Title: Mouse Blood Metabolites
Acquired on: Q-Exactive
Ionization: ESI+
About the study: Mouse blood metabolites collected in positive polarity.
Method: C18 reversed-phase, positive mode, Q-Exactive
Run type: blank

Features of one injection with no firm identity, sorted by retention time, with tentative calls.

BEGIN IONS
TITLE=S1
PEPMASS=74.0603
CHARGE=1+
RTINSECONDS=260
74.060 999 C3H8NO+ precursor
71.030 15
59.522 15
58.029 41 C2H4NO+ (loss of CH4)
57.054 15
57.045 48
57.034 61 C3H5O+ (loss of NH3)
56.050 371 C3H6N+ (loss of H2O)
END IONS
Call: Likely formula C3H7NO ([M+H]+, ion C3H8NO+). Estimated probability 0.96.
Structure candidates for C3H7NO [M+H]+, most likely first: 0.42 Aminoacetone, CC(=O)CN; 0.06 Acetone oxime, CC(C)=NO; 0.03 N-Methylacetamide, CNC(C)=O; 0.03 3-Aminopropanal, NCCC=O; 0.46 something else

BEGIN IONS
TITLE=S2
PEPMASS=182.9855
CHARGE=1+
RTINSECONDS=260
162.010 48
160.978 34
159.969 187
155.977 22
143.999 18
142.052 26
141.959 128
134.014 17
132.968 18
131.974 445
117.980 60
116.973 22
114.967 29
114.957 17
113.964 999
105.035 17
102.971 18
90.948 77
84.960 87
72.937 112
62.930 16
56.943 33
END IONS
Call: Reads as inorganic or metal-containing ion. Estimated probability 0.80.

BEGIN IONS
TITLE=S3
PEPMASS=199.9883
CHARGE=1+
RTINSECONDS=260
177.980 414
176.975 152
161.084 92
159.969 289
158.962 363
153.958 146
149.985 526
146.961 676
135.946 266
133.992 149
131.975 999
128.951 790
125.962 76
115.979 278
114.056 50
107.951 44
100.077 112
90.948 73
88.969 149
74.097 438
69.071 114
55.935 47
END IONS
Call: Reads as inorganic or metal-containing ion. Estimated probability 0.80.

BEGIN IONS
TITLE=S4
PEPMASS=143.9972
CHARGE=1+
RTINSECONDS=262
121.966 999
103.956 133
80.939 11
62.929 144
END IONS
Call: Reads as inorganic or metal-containing ion. A better scan would help confirm this. Estimated probability 0.75.

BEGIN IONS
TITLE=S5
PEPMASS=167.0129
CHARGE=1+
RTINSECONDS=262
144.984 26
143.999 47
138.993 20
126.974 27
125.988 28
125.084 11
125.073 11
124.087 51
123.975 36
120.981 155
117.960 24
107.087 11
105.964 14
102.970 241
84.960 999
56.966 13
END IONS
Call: Reads as inorganic or metal-containing ion. Estimated probability 0.80.

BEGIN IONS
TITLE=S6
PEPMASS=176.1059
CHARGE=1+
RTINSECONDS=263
156.998 24
153.939 108
152.966 43
149.025 42
135.928 23
134.939 26
130.969 35
121.102 31
119.049 999 C8H7O+ (loss of C3H7N)
118.087 28
105.071 33
91.055 223 C7H7+ (loss of C4H7NO)
88.022 175
59.074 26
59.050 39
58.066 360 C3H8N+ (loss of C8H6O)
END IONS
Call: Likely formula C11H13NO ([M+H]+, ion C11H14NO+). Estimated probability 0.88.

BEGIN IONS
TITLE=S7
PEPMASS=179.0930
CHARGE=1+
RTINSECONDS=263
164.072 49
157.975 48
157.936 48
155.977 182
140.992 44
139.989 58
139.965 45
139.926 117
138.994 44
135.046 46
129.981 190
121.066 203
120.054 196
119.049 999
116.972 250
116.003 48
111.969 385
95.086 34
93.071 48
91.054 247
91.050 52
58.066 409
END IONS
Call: Ion formula C8H11N4O+; adduct and structure open. A better scan would help confirm this.

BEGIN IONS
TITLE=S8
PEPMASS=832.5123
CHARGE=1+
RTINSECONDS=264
647.503 405
361.273 538 C23H37O3+
203.180 368 C15H23+
184.074 999 C5H15NO4P+
145.103 203 C11H13+
133.102 503 C10H13+
131.086 358 C10H11+
121.101 347 C9H13+
119.086 660 C9H11+
117.070 308 C9H9+
109.103 209 C8H13+
107.086 327 C8H11+
105.070 625 C8H9+
95.086 595 C7H11+
93.070 639 C7H9+
91.054 973 C7H7+
88.040 225 C3H6NO2+
86.097 296 C5H12N+
81.070 642 C6H9+
79.054 563 C6H7+
69.070 380 C5H9+
67.055 694 C5H7+
END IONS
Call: Likely the lipid PS 40:8 (C46H74NO10P, [M+H]+). Estimated probability 0.75.

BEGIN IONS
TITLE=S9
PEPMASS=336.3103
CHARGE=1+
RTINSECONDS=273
320.292 20
319.291 155
250.256 56
184.073 110
152.103 45
151.097 602 C6H15O4+ (loss of C12H27N)
133.086 300
113.134 15
109.102 32
107.072 45 C4H11O3+
99.117 31
97.102 28
95.087 46 C7H11+
90.063 62
89.060 999
85.101 207 C6H13+
83.086 48 C6H11+
81.071 21
73.029 21
71.086 227 C5H11+
69.071 32
57.070 305 C4H9+
END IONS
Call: [M+NH4]+ of C18H38O4; probably Triethylene Glycol Monododecyl Ether, CCCCCCCCCCCCOCCOCCOCCO or a near isomer. Estimated probability 0.79.
Structure candidates for C18H38O4 [M+NH4]+, most likely first: 0.79 Triethylene Glycol Monododecyl Ether, CCCCCCCCCCCCOCCOCCOCCO; 0.03 2-[2-[2-(10-methylundecoxy)ethoxy]ethoxy]ethanol, CC(C)CCCCCCCCCOCCOCCOCCO; 0.18 something else

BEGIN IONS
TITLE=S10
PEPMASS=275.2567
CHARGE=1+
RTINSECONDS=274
235.172 14
221.121 25
203.109 22
147.047 18
108.075 22
107.070 759 C4H11O3+ (loss of C12H24)
106.087 16
99.118 13
90.064 28
89.060 999
86.105 19
85.101 455 C6H13+ (loss of C10H22O3)
72.089 23
71.086 606 C5H11+
70.066 10
65.976 10
59.050 103 C3H7O+
58.074 48
57.070 781 C4H9+
55.055 10
END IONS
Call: [M+H]+ of C16H34O3; probably 2-(2-dodecoxyethoxy)ethanol, CCCCCCCCCCCCOCCOCCO or a near isomer. Likely class: Organooxygen compounds. Estimated probability 0.77.
Structure candidates for C16H34O3 [M+H]+, most likely first: 0.77 2-(2-dodecoxyethoxy)ethanol, CCCCCCCCCCCCOCCOCCO; 0.23 something else

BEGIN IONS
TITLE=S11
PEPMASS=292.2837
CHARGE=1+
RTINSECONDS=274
276.266 40
275.260 134 C16H35O3+ (loss of NH3)
269.060 11
257.231 43
221.121 17
203.108 12
201.166 16
123.026 41
111.118 15
109.102 16
108.074 62
107.070 999 C4H11O3+ (loss of C12H27N)
95.086 18
90.064 55
89.060 778
85.101 233 C6H13+
81.071 13
73.029 13
72.090 15
71.086 284 C5H11+
59.050 12
57.070 382 C4H9+
END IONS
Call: [M+NH4]+ of C16H34O3; a weak lead is 2-(2-dodecoxyethoxy)ethanol, CCCCCCCCCCCCOCCOCCO or something close to it. Estimated probability 0.57.
Structure candidates for C16H34O3 [M+NH4]+, most likely first: 0.57 2-(2-dodecoxyethoxy)ethanol, CCCCCCCCCCCCOCCOCCO; 0.43 something else

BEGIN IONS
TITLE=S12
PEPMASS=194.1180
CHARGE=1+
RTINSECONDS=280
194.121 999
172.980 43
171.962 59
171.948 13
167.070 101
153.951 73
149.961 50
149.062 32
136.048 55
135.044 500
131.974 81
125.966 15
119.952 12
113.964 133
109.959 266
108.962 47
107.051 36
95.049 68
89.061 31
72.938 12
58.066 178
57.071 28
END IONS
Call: Precursor loses C3H9N to 135.044. Fragments with one fitting formula: 89.061 C4H9O2+, 58.066 C3H8N+, 57.071 C4H9+.

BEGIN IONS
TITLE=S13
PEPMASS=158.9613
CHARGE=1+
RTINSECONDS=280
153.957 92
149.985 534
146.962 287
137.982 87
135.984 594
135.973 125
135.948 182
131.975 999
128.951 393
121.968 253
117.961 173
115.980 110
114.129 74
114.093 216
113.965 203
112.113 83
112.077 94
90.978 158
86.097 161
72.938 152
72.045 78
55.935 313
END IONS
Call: Reads as inorganic or metal-containing ion. Estimated probability 0.80.

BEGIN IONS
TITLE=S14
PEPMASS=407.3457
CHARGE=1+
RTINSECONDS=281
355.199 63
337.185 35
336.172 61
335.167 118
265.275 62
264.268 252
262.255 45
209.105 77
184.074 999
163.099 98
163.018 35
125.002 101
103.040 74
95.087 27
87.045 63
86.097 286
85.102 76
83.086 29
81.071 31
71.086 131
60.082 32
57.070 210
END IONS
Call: Fragments with one fitting formula: 87.045 C4H7O2+, 86.097 C5H12N+, 85.102 C6H13+, 71.086 C5H11+, 57.070 C4H9+.

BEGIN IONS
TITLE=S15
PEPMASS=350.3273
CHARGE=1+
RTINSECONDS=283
334.310 22
333.300 69 C19H41O4+ (loss of NH3)
184.076 19
152.102 66
151.097 999 C6H15O4+ (loss of C13H29N)
133.086 174
113.134 19
107.071 76 C4H11O3+
99.118 28
90.064 41
89.060 842
85.101 238 C6H13+
71.086 315 C5H11+
57.070 316 C4H9+
END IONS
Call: [M+NH4]+ of C19H40O4; a weak lead is 2-[2-(2-tridecoxyethoxy)ethoxy]ethanol, CCCCCCCCCCCCCOCCOCCOCCO or something close to it. Estimated probability 0.59.
Structure candidates for C19H40O4 [M+NH4]+, most likely first: 0.59 2-[2-(2-tridecoxyethoxy)ethoxy]ethanol, CCCCCCCCCCCCCOCCOCCOCCO; 0.07 2-[2-[2-(11-methyldodecoxy)ethoxy]ethoxy]ethanol, CC(C)CCCCCCCCCCOCCOCCOCCO; 0.34 something else
